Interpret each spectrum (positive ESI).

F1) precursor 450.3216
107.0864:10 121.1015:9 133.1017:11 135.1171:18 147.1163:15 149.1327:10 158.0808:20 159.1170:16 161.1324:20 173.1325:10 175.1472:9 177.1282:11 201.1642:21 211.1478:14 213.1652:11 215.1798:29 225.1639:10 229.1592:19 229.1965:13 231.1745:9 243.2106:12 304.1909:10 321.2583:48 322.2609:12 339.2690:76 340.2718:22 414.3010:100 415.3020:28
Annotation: [M+H]+ of C26H43NO5, probably Glycoursodeoxycholic acid, CC(CCC(=O)NCC(=O)O)C1CCC2C3C(O)CC4CC(O)CCC4(C)C3CCC12C. Class: Steroids and steroid derivatives. Estimated probability 0.82. Observed at 223 s.
Peak formulas, by exact mass: 414.3010 = C26H40NO3+; 339.2690 = C24H35O+; 321.2583 = C24H33+; 304.1909 = C18H26NO3+; 243.2106 = C18H27+; 231.1745 = C16H23O+; 229.1592 = C16H21O+; 225.1639 = C17H21+; 215.1798 = C16H23+; 211.1478 = C16H19+; 201.1642 = C15H21+; 177.1282 = C12H17O+; 173.1325 = C13H17+; 161.1324 = C12H17+; 159.1170 = C12H15+; 158.0808 = C7H12NO3+; 149.1327 = C11H17+; 147.1163 = C11H15+; 135.1171 = C10H15+; 133.1017 = C10H13+; 121.1015 = C9H13+; 107.0864 = C8H11+
Chance of each structure for C26H43NO5 [M+H]+: Glycoursodeoxycholic acid, CC(CCC(=O)NCC(=O)O)C1CCC2C3C(O)CC4CC(O)CCC4(C)C3CCC12C (0.82); glycodeoxycholic acid, CC(CCC(=O)NCC(=O)O)C1CCC2C3CCC4CC(O)CCC4(C)C3CC(O)C12C (0.03); not listed (0.15)

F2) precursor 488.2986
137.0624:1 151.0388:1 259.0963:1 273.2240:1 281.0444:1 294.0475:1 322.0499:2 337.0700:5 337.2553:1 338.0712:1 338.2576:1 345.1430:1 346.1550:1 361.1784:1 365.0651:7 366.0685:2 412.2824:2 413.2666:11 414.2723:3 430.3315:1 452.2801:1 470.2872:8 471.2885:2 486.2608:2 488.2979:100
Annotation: [M+Na]+ of C26H43NO6; probably glycocholic acid, CC(CCC(=O)NCC(=O)O)C1CCC2C3C(O)CC4CC(O)CCC4(C)C3CC(O)C12C or a near isomer. Observed at 194 s.

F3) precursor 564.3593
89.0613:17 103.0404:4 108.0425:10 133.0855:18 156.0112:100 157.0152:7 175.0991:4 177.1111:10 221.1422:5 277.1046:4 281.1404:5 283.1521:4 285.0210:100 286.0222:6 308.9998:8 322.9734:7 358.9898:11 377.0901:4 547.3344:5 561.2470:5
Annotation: The ion is C24H54NO13+. This ion alone may not settle the call. Observed at 155 s.

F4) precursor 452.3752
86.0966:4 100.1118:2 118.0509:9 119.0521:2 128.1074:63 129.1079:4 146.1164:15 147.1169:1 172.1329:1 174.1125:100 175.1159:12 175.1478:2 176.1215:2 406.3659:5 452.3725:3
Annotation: Fragments with one fitting formula: 174.1125 C8H16NO3+, 128.1074 C7H14NO+. No confident formula. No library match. Observed at 328 s.

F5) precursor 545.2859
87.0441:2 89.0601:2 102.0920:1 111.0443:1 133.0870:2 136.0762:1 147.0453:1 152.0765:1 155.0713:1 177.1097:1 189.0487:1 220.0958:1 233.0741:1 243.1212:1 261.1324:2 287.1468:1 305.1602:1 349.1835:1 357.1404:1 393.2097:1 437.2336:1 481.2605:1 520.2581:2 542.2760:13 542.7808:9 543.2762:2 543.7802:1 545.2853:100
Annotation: Fragments with one fitting formula: 136.0762 C8H10NO+, 111.0443 C6H7O2+, 89.0601 C4H9O2+, 87.0441 C4H7O2+. No confident formula. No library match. Observed at 161 s.

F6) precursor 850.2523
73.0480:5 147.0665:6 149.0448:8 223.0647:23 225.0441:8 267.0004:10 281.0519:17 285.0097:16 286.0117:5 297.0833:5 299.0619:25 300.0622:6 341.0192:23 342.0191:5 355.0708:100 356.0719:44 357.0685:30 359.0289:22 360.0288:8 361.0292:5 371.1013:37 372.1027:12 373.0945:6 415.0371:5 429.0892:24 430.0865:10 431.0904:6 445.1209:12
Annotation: Fragments with one fitting formula: 149.0448 C5H9O5+, 147.0665 C7H7N4+. No confident formula. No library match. Observed at 553 s.

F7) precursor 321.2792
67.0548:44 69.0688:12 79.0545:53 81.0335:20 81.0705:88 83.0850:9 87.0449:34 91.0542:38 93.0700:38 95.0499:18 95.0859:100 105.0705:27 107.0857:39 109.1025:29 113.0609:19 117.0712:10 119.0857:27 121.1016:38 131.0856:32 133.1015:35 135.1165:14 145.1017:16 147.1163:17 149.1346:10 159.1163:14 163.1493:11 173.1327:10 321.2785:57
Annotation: A weak lead: FA 21:3, C21H36O2, [M+H]+. Estimated probability 0.60. Observed at 355 s.
Peak formulas, by exact mass: 321.2785 = C21H37O2+ precursor; 173.1327 = C13H17+; 159.1163 = C12H15+; 147.1163 = C11H15+; 145.1017 = C11H13+; 135.1165 = C10H15+; 133.1015 = C10H13+; 131.0856 = C10H11+; 121.1016 = C9H13+; 119.0857 = C9H11+; 107.0857 = C8H11+; 105.0705 = C8H9+; 95.0859 = C7H11+; 95.0499 = C6H7O+; 93.0700 = C7H9+; 91.0542 = C7H7+; 87.0449 = C4H7O2+; 83.0850 = C6H11+; 81.0705 = C6H9+; 81.0335 = C5H5O+; 79.0545 = C6H7+; 67.0548 = C5H7+

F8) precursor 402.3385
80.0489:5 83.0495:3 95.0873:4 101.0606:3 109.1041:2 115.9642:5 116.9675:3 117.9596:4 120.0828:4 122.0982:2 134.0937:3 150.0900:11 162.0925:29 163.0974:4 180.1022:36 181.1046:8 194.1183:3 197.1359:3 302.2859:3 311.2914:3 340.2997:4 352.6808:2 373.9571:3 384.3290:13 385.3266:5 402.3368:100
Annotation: Losses from the precursor: H2O to 384.3290. Fragments with one fitting formula: 83.0495 C5H7O+. No confident formula. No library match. Observed at 453 s.

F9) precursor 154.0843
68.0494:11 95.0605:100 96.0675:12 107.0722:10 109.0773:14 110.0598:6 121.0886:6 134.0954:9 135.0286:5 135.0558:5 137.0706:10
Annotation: Best ion formula, uncertain: C6H13NNaO2+. This ion alone may not settle the call. Some main peaks are unassigned, so the spectrum may be mixed. Observed at 14 s.

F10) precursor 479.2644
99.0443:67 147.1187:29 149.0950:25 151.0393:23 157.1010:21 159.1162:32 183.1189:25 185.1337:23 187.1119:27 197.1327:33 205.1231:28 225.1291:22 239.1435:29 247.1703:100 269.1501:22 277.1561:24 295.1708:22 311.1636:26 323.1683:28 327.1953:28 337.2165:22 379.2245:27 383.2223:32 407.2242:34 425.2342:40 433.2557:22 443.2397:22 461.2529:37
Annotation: Likely formula C26H38O8 ([M+H]+, ion C26H39O8+). Estimated probability 0.83. Observed at 177 s.
Peak formulas, by exact mass: 461.2529 = C26H37O7+; 383.2223 = C24H31O4+; 337.2165 = C23H29O2+; 327.1953 = C21H27O3+; 247.1703 = C16H23O2+; 239.1435 = C17H19O+; 205.1231 = C13H17O2+; 197.1327 = C15H17+; 187.1119 = C13H15O+; 159.1162 = C12H15+; 157.1010 = C12H13+; 151.0393 = C8H7O3+; 99.0443 = C5H7O2+

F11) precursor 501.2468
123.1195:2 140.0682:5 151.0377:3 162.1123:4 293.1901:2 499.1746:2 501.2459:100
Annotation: Best ion formula, uncertain: C26H38NaO8+. A better scan would help confirm this. Observed at 178 s.

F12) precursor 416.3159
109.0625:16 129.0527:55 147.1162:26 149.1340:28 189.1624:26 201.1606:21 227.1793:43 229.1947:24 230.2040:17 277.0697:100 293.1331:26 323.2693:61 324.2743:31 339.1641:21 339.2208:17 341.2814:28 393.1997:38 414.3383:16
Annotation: Best ion formula, uncertain: C26H42NO3+. Some main peaks are unassigned, so the spectrum may be mixed. Observed at 330 s.
